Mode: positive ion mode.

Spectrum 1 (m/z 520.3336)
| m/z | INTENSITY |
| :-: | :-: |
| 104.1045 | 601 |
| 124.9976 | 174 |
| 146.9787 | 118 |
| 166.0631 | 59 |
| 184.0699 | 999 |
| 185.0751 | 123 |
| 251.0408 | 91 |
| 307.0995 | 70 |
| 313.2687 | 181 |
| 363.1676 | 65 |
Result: Composition C26H51NO7P+; not identified further. This scan alone may not settle the call. tR 16.3 min. Energy setting: 39.

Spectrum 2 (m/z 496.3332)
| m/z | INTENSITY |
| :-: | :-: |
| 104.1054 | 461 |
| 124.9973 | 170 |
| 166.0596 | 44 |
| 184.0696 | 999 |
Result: Composition C24H51NO7P+; not identified further. This scan alone may not settle the call. tR 16.4 min. Energy setting: 37.

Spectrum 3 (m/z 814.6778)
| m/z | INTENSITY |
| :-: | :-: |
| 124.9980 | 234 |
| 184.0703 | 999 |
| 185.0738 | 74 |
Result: Composition C47H94N2O6P+; not identified further. What was isolated is the M+1 isotope of that ion. tR 16.3 min. Energy setting: 63.

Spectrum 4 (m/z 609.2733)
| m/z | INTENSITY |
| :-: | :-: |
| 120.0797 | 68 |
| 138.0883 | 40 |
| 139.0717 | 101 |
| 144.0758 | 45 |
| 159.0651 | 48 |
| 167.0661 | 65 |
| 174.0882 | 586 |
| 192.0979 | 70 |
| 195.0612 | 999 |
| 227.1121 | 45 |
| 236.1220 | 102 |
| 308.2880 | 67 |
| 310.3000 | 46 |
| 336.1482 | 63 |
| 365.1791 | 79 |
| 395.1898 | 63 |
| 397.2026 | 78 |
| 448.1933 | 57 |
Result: Composition C33H41N2O9+; not identified further. This scan alone may not settle the call. tR 16.4 min. Energy setting: 46.

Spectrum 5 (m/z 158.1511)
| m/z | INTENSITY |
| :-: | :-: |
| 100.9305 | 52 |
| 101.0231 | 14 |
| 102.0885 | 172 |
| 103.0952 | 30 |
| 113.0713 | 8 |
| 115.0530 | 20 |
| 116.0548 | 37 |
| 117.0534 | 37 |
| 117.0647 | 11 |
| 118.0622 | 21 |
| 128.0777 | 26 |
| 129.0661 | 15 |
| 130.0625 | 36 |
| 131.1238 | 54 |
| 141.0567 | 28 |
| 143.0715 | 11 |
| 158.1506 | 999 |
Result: Neutral losses: C4H8 to 102.0885. tR 16.4 min. Energy setting: 10.

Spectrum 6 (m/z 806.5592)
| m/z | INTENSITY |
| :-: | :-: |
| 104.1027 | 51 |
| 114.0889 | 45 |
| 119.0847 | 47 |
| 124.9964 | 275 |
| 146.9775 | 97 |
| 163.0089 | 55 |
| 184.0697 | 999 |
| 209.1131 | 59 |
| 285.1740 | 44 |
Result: Best ion formula, uncertain: C46H81NO8P+. This scan alone may not settle the call. tR 16.6 min. Energy setting: 62.

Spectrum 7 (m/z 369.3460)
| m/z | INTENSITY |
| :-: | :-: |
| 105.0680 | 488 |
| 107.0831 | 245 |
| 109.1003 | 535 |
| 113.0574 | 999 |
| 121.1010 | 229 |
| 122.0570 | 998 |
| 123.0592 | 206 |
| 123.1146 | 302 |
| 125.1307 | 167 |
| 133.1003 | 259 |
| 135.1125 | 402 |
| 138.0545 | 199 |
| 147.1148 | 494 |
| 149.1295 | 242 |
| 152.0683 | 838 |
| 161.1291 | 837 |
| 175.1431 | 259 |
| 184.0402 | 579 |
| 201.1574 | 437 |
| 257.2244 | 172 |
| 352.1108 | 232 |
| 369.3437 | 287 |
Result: Fragments with one fitting formula: 147.1148 C11H15+, 138.0545 C7H8NO2+, 133.1003 C10H13+, 125.1307 C9H17+, 121.1010 C9H13+, 109.1003 C8H13+. tR 16.6 min. Energy setting: 27.

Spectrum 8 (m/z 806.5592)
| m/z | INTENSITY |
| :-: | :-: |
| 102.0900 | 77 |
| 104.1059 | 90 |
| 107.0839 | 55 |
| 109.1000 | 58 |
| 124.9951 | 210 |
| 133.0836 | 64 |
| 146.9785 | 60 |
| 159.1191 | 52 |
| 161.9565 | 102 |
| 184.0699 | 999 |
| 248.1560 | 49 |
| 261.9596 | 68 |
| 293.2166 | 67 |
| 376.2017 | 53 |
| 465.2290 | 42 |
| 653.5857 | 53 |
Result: Composition C46H81NO8P+; not identified further. This scan alone may not settle the call. tR 16.4 min. Energy setting: 62.

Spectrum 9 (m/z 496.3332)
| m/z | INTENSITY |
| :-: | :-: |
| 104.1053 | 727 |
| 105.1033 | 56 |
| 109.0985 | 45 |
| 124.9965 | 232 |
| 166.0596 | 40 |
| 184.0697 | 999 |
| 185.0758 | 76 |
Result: Composition C24H51NO7P+; not identified further. This scan alone may not settle the call. tR 16.5 min. Energy setting: 37.

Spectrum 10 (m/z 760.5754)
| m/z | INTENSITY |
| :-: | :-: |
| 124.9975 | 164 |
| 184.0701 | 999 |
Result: Composition C42H83NO8P+; not identified further. This scan alone may not settle the call. tR 16.3 min. Energy setting: 58.

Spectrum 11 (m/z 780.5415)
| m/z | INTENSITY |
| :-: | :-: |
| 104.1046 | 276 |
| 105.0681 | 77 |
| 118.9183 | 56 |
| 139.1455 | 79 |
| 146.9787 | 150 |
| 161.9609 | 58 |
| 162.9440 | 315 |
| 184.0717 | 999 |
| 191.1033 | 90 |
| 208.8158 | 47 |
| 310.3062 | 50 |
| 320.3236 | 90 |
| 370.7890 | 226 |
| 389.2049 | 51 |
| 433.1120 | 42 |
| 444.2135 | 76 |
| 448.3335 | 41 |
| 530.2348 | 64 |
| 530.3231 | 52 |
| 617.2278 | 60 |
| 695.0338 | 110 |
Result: Best ion formula, uncertain: C42H80NNaO8P+. This ion alone may not settle the call. tR 16.3 min. Energy setting: 60.

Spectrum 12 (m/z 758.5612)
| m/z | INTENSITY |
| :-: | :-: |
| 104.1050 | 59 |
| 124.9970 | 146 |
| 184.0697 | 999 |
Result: Composition C42H81NO8P+; not identified further. This scan alone may not settle the call. tR 16.4 min. Energy setting: 58.

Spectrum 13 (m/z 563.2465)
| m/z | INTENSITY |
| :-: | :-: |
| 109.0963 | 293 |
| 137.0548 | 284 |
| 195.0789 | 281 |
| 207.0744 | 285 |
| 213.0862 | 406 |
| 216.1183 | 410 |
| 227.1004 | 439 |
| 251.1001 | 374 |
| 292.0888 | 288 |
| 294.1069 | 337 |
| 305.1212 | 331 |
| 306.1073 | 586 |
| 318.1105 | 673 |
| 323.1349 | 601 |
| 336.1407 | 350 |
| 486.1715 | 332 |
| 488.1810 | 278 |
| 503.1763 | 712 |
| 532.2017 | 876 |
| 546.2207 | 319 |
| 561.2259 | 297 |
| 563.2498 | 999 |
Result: Neutral losses: NH3 to 546.2207, CH5N to 532.2017. tR 16.6 min. Energy setting: 42.6.

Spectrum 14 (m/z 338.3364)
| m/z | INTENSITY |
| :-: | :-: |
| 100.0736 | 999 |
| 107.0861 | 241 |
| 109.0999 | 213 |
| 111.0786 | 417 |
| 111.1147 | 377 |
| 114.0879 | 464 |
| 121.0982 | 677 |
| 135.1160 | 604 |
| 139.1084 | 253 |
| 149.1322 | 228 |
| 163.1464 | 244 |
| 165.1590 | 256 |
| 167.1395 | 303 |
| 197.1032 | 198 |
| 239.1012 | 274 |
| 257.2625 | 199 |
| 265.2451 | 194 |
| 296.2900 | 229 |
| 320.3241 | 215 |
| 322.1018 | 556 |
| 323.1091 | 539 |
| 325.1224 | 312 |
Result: Neutral losses: C3H6 to 296.2900. Fragments with one fitting formula: 135.1160 C10H15+, 109.0999 C8H13+. tR 16.4 min. Energy setting: 24.6.

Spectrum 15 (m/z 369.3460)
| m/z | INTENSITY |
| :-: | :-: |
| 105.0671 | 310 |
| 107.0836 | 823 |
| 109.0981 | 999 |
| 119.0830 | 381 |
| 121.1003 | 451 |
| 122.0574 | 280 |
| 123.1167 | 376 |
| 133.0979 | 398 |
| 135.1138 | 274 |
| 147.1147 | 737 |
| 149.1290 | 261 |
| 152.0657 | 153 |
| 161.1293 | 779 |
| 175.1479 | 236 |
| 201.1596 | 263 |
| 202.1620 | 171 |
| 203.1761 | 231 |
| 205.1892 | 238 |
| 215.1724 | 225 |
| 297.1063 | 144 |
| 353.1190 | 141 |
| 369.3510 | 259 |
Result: Fragments with one fitting formula: 147.1147 C11H15+, 123.1167 C9H15+, 121.1003 C9H13+. tR 16.3 min. Energy setting: 27.

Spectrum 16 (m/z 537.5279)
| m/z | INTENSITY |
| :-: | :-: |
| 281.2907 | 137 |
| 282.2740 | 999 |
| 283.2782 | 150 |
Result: Composition C34H69N2O2+; not identified further. This scan alone may not settle the call. Some main peaks are unassigned, so the spectrum may be mixed. tR 16.4 min. Energy setting: 41.

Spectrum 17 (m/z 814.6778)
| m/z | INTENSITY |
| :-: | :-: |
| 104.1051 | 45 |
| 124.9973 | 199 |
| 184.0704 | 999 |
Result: Composition C47H94N2O6P+; not identified further. What was isolated is the M+1 isotope of that ion. tR 16.5 min. Energy setting: 63.

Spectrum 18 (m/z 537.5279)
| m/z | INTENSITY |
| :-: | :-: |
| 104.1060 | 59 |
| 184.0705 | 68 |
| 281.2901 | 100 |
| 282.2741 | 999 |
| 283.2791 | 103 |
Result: Composition C34H69N2O2+; not identified further. This scan alone may not settle the call. Some main peaks are unassigned, so the spectrum may be mixed. tR 16.7 min. Energy setting: 41.

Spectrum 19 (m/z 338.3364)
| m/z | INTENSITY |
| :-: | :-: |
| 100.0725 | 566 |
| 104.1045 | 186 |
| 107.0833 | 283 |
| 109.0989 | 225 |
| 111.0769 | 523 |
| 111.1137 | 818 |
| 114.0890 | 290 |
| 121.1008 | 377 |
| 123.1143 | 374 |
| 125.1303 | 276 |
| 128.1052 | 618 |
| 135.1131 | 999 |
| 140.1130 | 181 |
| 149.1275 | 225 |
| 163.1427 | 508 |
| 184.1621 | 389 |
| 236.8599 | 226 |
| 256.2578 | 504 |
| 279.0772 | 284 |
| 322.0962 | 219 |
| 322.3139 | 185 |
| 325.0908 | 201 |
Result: Fragments with one fitting formula: 121.1008 C9H13+. tR 16.6 min. Energy setting: 24.6.

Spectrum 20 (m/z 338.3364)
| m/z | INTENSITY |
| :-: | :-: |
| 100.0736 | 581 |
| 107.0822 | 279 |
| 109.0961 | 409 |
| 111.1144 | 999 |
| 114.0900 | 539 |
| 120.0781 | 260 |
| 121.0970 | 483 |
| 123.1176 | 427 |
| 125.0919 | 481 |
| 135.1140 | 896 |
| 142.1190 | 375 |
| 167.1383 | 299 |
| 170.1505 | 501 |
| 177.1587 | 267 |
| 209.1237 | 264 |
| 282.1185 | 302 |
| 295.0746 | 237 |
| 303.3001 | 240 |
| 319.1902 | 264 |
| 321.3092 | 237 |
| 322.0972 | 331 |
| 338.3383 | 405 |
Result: Neutral losses: NH3 to 321.3092, H2O + NH3 to 303.3001. tR 16.7 min. Energy setting: 24.6.

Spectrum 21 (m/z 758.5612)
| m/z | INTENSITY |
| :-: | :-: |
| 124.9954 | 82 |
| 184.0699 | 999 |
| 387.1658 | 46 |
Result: Composition C42H81NO8P+; not identified further. This scan alone may not settle the call. tR 16.5 min. Energy setting: 58.

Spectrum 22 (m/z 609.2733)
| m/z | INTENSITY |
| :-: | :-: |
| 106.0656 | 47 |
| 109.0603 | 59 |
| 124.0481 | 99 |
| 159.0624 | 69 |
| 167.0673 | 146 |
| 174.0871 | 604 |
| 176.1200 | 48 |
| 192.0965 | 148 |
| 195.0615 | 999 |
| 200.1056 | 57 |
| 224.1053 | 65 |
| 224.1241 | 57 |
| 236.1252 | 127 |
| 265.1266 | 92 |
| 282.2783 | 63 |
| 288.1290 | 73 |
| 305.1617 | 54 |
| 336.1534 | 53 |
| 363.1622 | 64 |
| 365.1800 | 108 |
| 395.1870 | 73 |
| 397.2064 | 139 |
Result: Composition C33H41N2O9+; not identified further. tR 16.2 min. Energy setting: 46.

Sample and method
Species: Homo sapiens
Mass spectrometer: Agilent 6550 QTOF
Material: follicular fluid
Method: RPLC positive mode
Clinical group: unexplained infertility
Run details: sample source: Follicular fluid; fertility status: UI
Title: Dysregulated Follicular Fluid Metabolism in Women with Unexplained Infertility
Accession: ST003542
